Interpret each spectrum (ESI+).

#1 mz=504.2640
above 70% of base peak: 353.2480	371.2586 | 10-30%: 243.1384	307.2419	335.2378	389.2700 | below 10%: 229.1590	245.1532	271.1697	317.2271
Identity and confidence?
Ion C24H42NO8S+, likely [M+NH4]+ of C24H38O8S; structure open. Elutes at 18.5 min.

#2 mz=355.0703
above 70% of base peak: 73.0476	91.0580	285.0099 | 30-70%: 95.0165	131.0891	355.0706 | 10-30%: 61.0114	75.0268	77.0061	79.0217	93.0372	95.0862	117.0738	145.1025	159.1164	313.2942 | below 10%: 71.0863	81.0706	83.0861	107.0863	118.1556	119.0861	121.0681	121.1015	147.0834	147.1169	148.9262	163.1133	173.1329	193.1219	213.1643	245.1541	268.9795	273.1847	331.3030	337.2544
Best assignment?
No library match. No formula scored well. Low-mass fragments fit 147.1169 C11H15+, 145.1025 C11H13+, 107.0863 C8H11+, 95.0862 C7H11+, 83.0861 C6H11+, 81.0706 C6H9+, 71.0863 C5H11+. Elutes at 18.5 min.

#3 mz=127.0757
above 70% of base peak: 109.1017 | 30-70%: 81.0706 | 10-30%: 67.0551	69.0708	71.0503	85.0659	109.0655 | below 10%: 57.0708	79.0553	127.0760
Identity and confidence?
Ion C7H11O2+, likely [M+H]+ of C7H10O2; structure open. Elutes at 18.6 min.
Assigned peaks: m/z 57.0708 C4H9+ (C3H2O2 lost); m/z 67.0551 C5H7+ (C2H4O2 lost); m/z 69.0708 C5H9+ (C2H2O2 lost); m/z 71.0503 C4H7O+ (C3H4O lost); m/z 79.0553 C6H7+ (CH4O2 lost); m/z 81.0706 C6H9+ (CH2O2 lost); m/z 85.0659 C5H9O+ (C2H2O lost); m/z 109.0655 C7H9O+ (H2O lost); m/z 127.0760 C7H11O2+ (precursor)
Possible structures for C7H10O2 [M+H]+ (probability): 2-oxohept-3-enal, CCCC=CC(=O)C=O: 0.04; 5-[(E)-prop-1-enyl]oxolan-2-one, CC=CC1CCC(=O)O1: 0.03; 6-hydroxy-2-methylhexa-2,4-dienal, CC(C=O)=CC=CCO: 0.03; not listed: 0.90

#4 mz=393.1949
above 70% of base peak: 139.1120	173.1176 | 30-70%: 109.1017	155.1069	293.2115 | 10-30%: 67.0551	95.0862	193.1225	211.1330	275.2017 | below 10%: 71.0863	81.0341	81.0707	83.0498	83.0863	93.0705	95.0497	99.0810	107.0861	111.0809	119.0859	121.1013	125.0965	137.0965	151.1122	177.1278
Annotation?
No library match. Formula candidates: C18H33O7S+, score 0.18. Low-mass fragments fit 151.1122 C10H15O+, 137.0965 C9H13O+, 125.0965 C8H13O+, 119.0859 C9H11+, 111.0809 C7H11O+, 109.1017 C8H13+, 99.0810 C6H11O+, 95.0862 C7H11+, 95.0497 C6H7O+, 93.0705 C7H9+, 83.0863 C6H11+, 83.0498 C5H7O+, 81.0707 C6H9+, 71.0863 C5H11+, 67.0551 C5H7+. Elutes at 18.6 min.

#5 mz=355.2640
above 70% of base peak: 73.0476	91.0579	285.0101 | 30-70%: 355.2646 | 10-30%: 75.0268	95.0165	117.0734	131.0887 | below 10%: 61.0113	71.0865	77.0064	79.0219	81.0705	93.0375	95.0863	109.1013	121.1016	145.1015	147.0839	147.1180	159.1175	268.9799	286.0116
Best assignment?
Reads as aluminium adduct ion (AlC17H39NO3Na+). Elutes at 18.6 min.

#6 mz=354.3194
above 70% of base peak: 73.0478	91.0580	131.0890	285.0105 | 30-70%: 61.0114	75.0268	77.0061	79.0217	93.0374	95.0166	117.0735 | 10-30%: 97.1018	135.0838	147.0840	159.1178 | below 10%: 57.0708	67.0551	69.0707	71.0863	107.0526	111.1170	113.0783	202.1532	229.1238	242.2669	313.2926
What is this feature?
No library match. No formula scored well. Low-mass fragments fit 111.1170 C8H15+, 97.1018 C7H13+, 71.0863 C5H11+, 69.0707 C5H9+, 67.0551 C5H7+, 57.0708 C4H9+. Elutes at 18.6 min.

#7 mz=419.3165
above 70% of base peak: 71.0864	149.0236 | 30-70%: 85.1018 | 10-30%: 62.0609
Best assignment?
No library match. No formula scored well. Low-mass fragments fit 85.1018 C6H13+, 71.0864 C5H11+, 62.0609 C2H8NO+. Elutes at 18.6 min.

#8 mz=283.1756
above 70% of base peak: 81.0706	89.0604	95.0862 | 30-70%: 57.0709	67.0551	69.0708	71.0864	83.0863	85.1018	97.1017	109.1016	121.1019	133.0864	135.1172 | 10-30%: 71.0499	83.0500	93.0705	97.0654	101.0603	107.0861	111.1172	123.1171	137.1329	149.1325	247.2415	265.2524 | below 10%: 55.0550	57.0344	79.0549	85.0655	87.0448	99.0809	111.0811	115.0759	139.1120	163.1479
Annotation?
Ion C12H27O7+, likely [M+H]+ of C12H26O7; structure open. Elutes at 18.6 min.
Assigned peaks: m/z 55.0550 C4H7+; m/z 57.0344 C3H5O+; m/z 57.0709 C4H9+; m/z 67.0551 C5H7+; m/z 69.0708 C5H9+; m/z 71.0499 C4H7O+; m/z 71.0864 C5H11+; m/z 79.0549 C6H7+; m/z 81.0706 C6H9+; m/z 83.0500 C5H7O+; m/z 83.0863 C6H11+; m/z 85.0655 C5H9O+ (C7H18O6 lost); m/z 85.1018 C6H13+ (C6H14O7 lost); m/z 87.0448 C4H7O2+ (C8H20O5 lost); m/z 89.0604 C4H9O2+ (C8H18O5 lost); m/z 93.0705 C7H9+ (C5H18O7 lost); m/z 95.0862 C7H11+ (C5H16O7 lost); m/z 97.0654 C6H9O+ (C6H18O6 lost); m/z 97.1017 C7H13+ (C5H14O7 lost); m/z 99.0809 C6H11O+ (C6H16O6 lost); m/z 101.0603 C5H9O2+ (C7H18O5 lost); m/z 107.0861 C8H11+ (C4H16O7 lost); m/z 109.1016 C8H13+ (C4H14O7 lost); m/z 111.0811 C7H11O+ (C5H16O6 lost); m/z 111.1172 C8H15+ (C4H12O7 lost); m/z 115.0759 C6H11O2+ (C6H16O5 lost); m/z 121.1019 C9H13+ (C3H14O7 lost); m/z 123.1171 C9H15+ (C3H12O7 lost); m/z 133.0864 C6H13O3+ (C6H14O4 lost); m/z 135.1172 C10H15+ (C2H12O7 lost); m/z 137.1329 C10H17+ (C2H10O7 lost); m/z 139.1120 C9H15O+ (C3H12O6 lost); m/z 149.1325 C11H17+ (CH10O7 lost)
Possible structures for C12H26O7 [M+H]+ (probability): Hexaethylene glycol, OCCOCCOCCOCCOCCOCCO: 0.29; not listed: 0.71

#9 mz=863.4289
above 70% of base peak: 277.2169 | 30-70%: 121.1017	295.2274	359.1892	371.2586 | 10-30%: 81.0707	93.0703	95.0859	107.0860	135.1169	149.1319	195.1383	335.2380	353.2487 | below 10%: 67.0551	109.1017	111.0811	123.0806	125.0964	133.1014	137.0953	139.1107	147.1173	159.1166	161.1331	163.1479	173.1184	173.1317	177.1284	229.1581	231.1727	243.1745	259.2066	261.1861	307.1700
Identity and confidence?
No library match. No formula scored well. Low-mass fragments fit 173.1184 C9H17O3+, 161.1331 C12H17+, 147.1173 C11H15+, 135.1169 C10H15+, 133.1014 C10H13+, 121.1017 C9H13+, 109.1017 C8H13+, 107.0860 C8H11+, 95.0859 C7H11+, 93.0703 C7H9+, 81.0707 C6H9+, 67.0551 C5H7+. Elutes at 18.6 min.

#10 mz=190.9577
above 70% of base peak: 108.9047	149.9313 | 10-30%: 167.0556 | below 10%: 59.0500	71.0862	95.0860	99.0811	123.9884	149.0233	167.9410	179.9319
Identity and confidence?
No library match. No formula scored well. Elutes at 18.6 min.

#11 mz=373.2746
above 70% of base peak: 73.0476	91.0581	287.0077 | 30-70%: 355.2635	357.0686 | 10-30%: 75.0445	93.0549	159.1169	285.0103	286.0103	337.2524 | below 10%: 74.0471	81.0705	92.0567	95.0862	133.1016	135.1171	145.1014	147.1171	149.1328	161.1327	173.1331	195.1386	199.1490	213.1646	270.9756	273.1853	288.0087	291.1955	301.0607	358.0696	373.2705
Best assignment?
Tentative composition C24H37O3+. Some main peaks are unassigned, so the spectrum may be mixed. Elutes at 18.7 min.

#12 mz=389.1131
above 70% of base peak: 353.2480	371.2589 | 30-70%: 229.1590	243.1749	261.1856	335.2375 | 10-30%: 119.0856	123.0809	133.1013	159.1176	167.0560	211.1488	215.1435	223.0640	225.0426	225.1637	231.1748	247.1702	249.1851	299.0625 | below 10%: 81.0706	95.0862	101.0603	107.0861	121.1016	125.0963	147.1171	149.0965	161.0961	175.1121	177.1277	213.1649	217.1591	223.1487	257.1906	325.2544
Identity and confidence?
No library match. No formula scored well. Low-mass fragments fit 159.1176 C12H15+, 147.1171 C11H15+, 133.1013 C10H13+, 123.0809 C8H11O+, 121.1016 C9H13+, 119.0856 C9H11+, 107.0861 C8H11+, 101.0603 C5H9O2+, 95.0862 C7H11+, 81.0706 C6H9+. Elutes at 18.7 min.

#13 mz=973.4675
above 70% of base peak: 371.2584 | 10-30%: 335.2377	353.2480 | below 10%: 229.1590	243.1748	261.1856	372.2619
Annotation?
Ion C48H77O16S2+, likely [2M+H]+ of C24H38O8S; structure open. Class: Steroids and steroid derivatives. Another ion of the same compound would help confirm this. Elutes at 18.7 min.
Assigned peaks: m/z 229.1590 C16H21O+; m/z 243.1748 C17H23O+; m/z 261.1856 C17H25O2+; m/z 335.2377 C24H31O+; m/z 353.2480 C24H33O2+; m/z 371.2584 C24H35O3+

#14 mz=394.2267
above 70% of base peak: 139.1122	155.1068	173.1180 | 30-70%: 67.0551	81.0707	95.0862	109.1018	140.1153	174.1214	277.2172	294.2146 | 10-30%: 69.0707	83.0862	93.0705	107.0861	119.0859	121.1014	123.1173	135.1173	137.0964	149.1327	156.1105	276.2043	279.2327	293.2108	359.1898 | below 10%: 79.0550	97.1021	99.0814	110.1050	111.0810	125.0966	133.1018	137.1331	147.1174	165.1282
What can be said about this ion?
Ion C18H36NO6S+, likely [M+NH4]+ of C18H32O6S; structure open. A better scan would help confirm this. Elutes at 18.7 min.
Assigned peaks: m/z 67.0551 C5H7+; m/z 69.0707 C5H9+; m/z 79.0550 C6H7+; m/z 81.0707 C6H9+; m/z 83.0862 C6H11+; m/z 93.0705 C7H9+; m/z 95.0862 C7H11+; m/z 97.1021 C7H13+; m/z 99.0814 C6H11O+; m/z 107.0861 C8H11+; m/z 109.1018 C8H13+; m/z 111.0810 C7H11O+; m/z 119.0859 C9H11+; m/z 121.1014 C9H13+; m/z 123.1173 C9H15+; m/z 125.0966 C8H13O+; m/z 133.1018 C10H13+; m/z 135.1173 C10H15+; m/z 137.0964 C9H13O+; m/z 137.1331 C10H17+; m/z 139.1122 C9H15O+; m/z 147.1174 C11H15+; m/z 149.1327 C11H17+; m/z 155.1068 C9H15O2+; m/z 165.1282 C11H17O+; m/z 173.1180 C9H17O3+; m/z 359.1898 C18H31O5S+ (H2O + NH3 lost)

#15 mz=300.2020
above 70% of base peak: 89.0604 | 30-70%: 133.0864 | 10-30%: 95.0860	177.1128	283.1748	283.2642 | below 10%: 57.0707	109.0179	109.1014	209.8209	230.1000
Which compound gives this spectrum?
[M+NH4]+ of C12H26O7, probably Hexaethylene glycol, OCCOCCOCCOCCOCCOCCO. Class: Organooxygen compounds. Elutes at 18.8 min.
Assigned peaks: m/z 57.0707 C4H9+; m/z 89.0604 C4H9O2+ from *CCOCCO; m/z 95.0860 C7H11+; m/z 109.1014 C8H13+ (C4H17NO7 lost); m/z 133.0864 C6H13O3+ from *CCOCCOCCO
Possible structures for C12H26O7 [M+NH4]+ (probability): Hexaethylene glycol, OCCOCCOCCOCCOCCOCCO: 0.89; not listed: 0.11

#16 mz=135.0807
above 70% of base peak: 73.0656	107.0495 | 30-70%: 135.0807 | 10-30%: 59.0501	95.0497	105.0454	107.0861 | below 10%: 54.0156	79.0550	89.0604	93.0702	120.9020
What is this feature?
Ion formula C9H11O+; adduct and structure open. Elutes at 18.8 min.
Assigned peaks: m/z 59.0501 C3H7O+ (C6H4 lost); m/z 79.0550 C6H7+ (C3H4O lost); m/z 93.0702 C7H9+ (C2H2O lost); m/z 95.0497 C6H7O+ (C3H4 lost); m/z 107.0495 C7H7O+ (C2H4 lost); m/z 107.0861 C8H11+ (CO lost); m/z 135.0807 C9H11O+ (precursor)

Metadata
Source: Mus musculus
Acquired on: Q-Exactive
Study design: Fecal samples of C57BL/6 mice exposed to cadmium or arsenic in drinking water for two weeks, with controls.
Strain: C57BL/6
Time: 2 weeks exposure
Medium: drinking water
Material: feces
Method: nanoLC Q-Exactive positive DDA
Study: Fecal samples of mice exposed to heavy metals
